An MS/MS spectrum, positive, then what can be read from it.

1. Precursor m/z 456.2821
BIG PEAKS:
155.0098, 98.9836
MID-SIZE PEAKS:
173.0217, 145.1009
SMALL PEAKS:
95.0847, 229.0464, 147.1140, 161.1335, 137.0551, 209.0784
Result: Small ions: 145.1009 C11H13+, 95.0847 C7H11+. It comes off at 6.6 min.

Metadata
Organism: Ceratotherium simum simum
Acquired on: maXis
Preparation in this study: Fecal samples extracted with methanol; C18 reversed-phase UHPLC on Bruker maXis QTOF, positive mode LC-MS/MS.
Study design: Untargeted LC-MS/MS metabolomics of rhinoceros fecal extracts from a zoo, collected across many animals and time points. The design includes blanks, pooled QC, spiked QC and standard mixes.
This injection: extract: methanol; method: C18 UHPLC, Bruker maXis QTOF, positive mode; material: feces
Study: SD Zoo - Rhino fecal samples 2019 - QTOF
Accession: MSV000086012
